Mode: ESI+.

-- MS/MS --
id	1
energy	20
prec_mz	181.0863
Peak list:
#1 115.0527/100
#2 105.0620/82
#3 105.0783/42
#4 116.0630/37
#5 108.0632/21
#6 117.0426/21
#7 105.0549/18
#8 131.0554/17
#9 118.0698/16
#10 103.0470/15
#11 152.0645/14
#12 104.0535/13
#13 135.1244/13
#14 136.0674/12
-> Ion formula C10H13O3+; adduct and structure open. Another ion of the same compound would help confirm this. Much of the strong signal is not assigned to this ion. tR 23 s.

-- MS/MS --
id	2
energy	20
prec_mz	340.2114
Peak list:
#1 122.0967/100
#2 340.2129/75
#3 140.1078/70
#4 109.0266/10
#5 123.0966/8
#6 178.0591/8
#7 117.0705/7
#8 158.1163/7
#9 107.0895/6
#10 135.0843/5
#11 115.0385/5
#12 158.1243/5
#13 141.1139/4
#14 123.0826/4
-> Ion formula probably C18H30NO5+. (p = 0.51). tR 19 s.
Fragment ions: m/z 340.2129 C18H30NO5+ precursor; m/z 158.1163 C8H16NO2+; m/z 140.1078 C8H14NO+; m/z 122.0967 C8H12N+; m/z 117.0705 C9H9+; m/z 115.0385 C5H7O3+

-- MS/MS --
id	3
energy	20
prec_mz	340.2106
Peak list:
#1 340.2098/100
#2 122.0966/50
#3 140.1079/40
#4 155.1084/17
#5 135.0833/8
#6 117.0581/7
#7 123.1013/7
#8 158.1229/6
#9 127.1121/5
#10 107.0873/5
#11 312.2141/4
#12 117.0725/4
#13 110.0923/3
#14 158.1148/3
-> Ion formula probably C18H30NO5+. This scan alone may not settle the call. (p = 0.84). tR 17 s.
Fragment ions: m/z 340.2098 C18H30NO5+ precursor; m/z 140.1079 C8H14NO+; m/z 127.1121 C8H15O+; m/z 122.0966 C8H12N+; m/z 117.0581 C8H7N+•

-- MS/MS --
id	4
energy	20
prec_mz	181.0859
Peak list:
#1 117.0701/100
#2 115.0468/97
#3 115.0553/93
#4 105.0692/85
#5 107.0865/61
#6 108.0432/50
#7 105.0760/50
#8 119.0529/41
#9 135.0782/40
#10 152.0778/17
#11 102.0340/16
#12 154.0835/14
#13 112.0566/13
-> Ion C10H13O3+, likely [M+H]+ of C10H12O3; structure open. (p = 0.80). tR 22 s.
Fragment ions: m/z 117.0701 C9H9+; m/z 115.0553 C9H7+; m/z 107.0865 C8H11+; m/z 105.0692 C8H9+

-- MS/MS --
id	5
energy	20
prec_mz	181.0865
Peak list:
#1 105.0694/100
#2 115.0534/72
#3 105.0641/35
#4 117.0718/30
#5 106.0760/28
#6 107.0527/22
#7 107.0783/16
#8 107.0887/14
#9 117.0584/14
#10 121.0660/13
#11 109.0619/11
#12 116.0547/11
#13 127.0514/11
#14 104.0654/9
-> Ion formula probably C10H13O3+. tR 16 s.

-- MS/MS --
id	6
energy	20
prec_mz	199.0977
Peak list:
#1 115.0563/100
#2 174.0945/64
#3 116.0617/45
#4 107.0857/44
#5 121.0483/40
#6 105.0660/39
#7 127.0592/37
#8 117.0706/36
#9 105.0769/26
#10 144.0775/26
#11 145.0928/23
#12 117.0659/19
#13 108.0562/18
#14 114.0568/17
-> Ion formula C10H15O4+; adduct and structure open. This scan alone may not settle the call. Much of the strong signal is not assigned to this ion. tR 21 s.

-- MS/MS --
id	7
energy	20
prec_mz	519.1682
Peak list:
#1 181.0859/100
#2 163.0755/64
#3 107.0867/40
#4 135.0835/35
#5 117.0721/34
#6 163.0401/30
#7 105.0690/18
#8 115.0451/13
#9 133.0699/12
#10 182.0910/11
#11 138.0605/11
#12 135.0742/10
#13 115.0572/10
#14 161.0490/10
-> By mass alone: 107.0867 C8H11+. tR 16 s.

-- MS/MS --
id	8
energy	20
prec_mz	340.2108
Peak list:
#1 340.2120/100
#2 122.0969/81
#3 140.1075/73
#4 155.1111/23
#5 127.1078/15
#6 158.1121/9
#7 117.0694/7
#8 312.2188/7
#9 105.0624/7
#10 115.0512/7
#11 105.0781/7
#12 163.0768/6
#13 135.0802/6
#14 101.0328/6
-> Ion formula probably C18H30NO5+. This scan alone may not settle the call. (p = 0.84). tR 16 s.
Fragment ions: m/z 340.2120 C18H30NO5+ precursor; m/z 312.2188 C17H30NO4+; m/z 140.1075 C8H14NO+; m/z 135.0802 C9H11O+; m/z 122.0969 C8H12N+; m/z 117.0694 C9H9+

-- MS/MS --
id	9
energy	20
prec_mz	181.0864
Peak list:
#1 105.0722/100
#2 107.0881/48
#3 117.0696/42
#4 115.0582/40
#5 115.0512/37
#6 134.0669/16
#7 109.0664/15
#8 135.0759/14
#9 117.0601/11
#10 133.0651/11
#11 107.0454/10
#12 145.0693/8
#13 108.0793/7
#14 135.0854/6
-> Ion formula probably C10H13O3+. Another ion of the same compound would help confirm this. Much of the strong signal is not assigned to this ion. tR 20 s.

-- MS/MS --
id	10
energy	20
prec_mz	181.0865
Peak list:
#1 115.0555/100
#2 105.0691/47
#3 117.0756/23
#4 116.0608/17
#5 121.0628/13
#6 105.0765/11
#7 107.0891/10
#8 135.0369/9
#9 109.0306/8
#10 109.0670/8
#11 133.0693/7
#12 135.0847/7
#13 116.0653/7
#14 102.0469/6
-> Ion C10H13O3+, likely [M+H]+ of C10H12O3; structure open. tR 18 s.

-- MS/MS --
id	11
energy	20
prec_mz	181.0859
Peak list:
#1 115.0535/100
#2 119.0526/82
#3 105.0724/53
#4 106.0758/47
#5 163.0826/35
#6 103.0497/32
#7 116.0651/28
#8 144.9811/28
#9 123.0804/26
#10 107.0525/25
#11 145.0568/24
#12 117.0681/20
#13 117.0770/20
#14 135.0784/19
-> Ion formula C10H13O3+; adduct and structure open. Much of the strong signal is not assigned to this ion. tR 23 s.

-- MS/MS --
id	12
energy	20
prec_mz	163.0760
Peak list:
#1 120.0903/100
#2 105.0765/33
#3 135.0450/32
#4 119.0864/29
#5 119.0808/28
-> Ion formula C10H11O2+; adduct and structure open. This scan alone may not settle the call. Much of the strong signal is not assigned to this ion. tR 21 s.

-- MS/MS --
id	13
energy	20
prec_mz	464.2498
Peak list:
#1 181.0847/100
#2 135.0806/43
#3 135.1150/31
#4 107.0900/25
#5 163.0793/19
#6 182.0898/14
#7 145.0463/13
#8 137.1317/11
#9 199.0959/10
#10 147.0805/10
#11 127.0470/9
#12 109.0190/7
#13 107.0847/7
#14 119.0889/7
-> Ion formula probably C21H38NO10+. (p = 0.58). tR 22 s.
Fragment ions: m/z 199.0959 C10H15O4+; m/z 181.0847 C10H13O3+; m/z 147.0805 C10H11O+; m/z 137.1317 C10H17+; m/z 135.0806 C9H11O+; m/z 107.0847 C8H11+
Candidates for C21H34O10 [M+NH4]+, with the chance of each: 7,7-Dihydroebuloside, CC(C)CC(=O)OC1OC=C(COC2OC(CO)C(O)C(O)C2O)C2CC(O)C(C)C12: 14%; CC(C)CC(=O)OC1OC=C(COC2CC(O)C(O)C(CO)O2)C2CC(O)C(CO)C12: 4%; none of these: 82%

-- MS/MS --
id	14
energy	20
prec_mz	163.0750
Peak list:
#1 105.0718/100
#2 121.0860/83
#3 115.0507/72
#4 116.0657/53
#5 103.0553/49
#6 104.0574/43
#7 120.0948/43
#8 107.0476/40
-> Ion formula probably C10H11O2+. Much of the strong signal is not assigned to this ion. tR 22 s.

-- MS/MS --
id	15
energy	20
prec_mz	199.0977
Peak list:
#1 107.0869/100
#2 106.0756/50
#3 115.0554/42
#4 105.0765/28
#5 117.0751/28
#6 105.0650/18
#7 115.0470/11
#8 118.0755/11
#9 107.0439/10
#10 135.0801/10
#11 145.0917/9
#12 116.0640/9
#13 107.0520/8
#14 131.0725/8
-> Ion formula C10H15O4+; adduct and structure open. Another ion of the same compound would help confirm this. Much of the strong signal is not assigned to this ion. tR 19 s.

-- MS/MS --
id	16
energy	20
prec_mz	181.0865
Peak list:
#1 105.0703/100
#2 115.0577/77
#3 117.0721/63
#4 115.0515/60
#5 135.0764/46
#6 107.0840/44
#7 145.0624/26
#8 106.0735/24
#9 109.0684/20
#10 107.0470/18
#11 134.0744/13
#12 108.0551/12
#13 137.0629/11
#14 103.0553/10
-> Ion formula probably C10H13O3+. This scan alone may not settle the call. Much of the strong signal is not assigned to this ion. tR 15 s.

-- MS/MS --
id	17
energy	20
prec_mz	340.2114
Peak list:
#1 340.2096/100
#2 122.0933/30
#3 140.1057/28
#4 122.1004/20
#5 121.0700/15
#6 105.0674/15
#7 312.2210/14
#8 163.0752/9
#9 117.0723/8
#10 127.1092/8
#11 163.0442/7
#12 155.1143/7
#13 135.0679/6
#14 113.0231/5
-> Ion formula probably C18H30NO5+. tR 20 s.

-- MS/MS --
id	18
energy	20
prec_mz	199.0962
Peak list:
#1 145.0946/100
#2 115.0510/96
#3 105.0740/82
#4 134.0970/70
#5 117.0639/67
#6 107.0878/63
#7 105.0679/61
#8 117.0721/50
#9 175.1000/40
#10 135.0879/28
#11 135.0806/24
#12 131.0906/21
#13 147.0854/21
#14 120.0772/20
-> Ion formula probably C10H15O4+. Much of the strong signal is not assigned to this ion. tR 22 s.

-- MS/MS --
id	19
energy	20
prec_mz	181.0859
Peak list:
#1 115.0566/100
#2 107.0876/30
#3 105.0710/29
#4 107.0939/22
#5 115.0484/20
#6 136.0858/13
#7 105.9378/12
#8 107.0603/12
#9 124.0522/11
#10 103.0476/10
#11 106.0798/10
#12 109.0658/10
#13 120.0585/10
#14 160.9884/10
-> Ion formula C10H13O3+; adduct and structure open. This scan alone may not settle the call. Much of the strong signal is not assigned to this ion. tR 21 s.

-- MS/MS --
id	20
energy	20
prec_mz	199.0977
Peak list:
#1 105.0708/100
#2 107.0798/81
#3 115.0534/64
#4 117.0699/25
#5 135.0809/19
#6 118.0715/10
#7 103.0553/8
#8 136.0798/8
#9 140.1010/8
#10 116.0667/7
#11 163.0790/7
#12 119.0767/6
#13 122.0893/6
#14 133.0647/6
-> Ion formula C10H15O4+; adduct and structure open. This scan alone may not settle the call. (p = 0.96). tR 18 s.
Fragment ions: m/z 135.0809 C9H11O+; m/z 133.0647 C9H9O+; m/z 117.0699 C9H9+; m/z 115.0534 C9H7+; m/z 105.0708 C8H9+; m/z 103.0553 C8H7+

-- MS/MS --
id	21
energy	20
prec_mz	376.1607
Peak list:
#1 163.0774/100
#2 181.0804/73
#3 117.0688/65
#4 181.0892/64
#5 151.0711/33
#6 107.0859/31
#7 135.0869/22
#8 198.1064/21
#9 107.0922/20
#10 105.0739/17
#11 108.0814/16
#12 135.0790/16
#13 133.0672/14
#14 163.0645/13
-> By mass alone: 108.0814 C7H10N+, 107.0859 C8H11+. tR 21 s.

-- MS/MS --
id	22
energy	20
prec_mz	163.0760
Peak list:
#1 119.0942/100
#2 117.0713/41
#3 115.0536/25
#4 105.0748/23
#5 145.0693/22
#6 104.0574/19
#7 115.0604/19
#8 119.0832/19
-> Ion C10H11O2+, likely [M+H]+ of C10H10O2; structure open. Much of the strong signal is not assigned to this ion. tR 20 s.

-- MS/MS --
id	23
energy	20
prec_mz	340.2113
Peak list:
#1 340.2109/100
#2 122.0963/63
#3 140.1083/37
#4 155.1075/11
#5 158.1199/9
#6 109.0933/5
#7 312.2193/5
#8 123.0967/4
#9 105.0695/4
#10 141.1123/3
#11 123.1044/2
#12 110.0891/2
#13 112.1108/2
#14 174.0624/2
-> Ion formula probably C18H30NO5+. This scan alone may not settle the call. (p = 0.84). tR 14 s.
Fragment ions: m/z 340.2109 C18H30NO5+ precursor; m/z 312.2193 C17H30NO4+; m/z 155.1075 C9H15O2+; m/z 122.0963 C8H12N+; m/z 105.0695 C8H9+

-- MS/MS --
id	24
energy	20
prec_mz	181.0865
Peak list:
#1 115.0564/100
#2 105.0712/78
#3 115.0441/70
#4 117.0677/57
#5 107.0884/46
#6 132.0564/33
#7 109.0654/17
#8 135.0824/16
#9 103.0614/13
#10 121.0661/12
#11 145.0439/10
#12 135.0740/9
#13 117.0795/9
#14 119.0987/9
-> Ion formula probably C10H13O3+. Much of the strong signal is not assigned to this ion. tR 17 s.

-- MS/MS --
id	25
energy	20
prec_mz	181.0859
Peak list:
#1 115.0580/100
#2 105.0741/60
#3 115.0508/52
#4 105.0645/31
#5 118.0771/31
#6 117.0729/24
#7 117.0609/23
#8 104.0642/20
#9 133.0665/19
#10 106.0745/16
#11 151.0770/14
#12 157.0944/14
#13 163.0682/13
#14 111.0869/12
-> Ion formula probably C10H13O3+. Much of the strong signal is not assigned to this ion. tR 23 s.

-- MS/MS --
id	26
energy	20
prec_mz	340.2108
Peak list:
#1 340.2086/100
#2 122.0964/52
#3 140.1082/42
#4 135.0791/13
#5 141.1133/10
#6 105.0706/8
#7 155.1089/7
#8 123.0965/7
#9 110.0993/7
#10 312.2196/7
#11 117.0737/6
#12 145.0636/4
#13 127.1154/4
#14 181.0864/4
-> By mass alone: 140.1082 C8H14NO+, 122.0964 C8H12N+, 105.0706 C8H9+. tR 15 s.

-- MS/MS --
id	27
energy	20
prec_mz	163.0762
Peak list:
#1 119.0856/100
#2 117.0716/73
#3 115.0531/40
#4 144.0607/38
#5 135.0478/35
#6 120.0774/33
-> Ion formula probably C10H11O2+. tR 18 s.

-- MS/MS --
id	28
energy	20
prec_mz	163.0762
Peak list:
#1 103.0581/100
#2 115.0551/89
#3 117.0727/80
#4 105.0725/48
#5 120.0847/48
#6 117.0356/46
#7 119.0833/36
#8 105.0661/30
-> Ion formula probably C10H11O2+. Another ion of the same compound would help confirm this. Much of the strong signal is not assigned to this ion. tR 18 s.

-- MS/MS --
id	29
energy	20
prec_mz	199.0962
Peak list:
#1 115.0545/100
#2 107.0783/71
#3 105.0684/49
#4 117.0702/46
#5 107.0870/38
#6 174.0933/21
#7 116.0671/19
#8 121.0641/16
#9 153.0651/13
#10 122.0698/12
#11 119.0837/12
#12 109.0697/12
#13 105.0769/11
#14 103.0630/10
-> Ion formula C10H15O4+; adduct and structure open. tR 22 s.

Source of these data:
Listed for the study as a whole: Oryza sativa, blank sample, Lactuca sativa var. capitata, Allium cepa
Mass spectrometer: Waters Xevo G2 Q-Tof
Sample metadata: growth med: soil (promix and vermiculite); tissue: leaf, stem; organism: Valerianella locusta
Study: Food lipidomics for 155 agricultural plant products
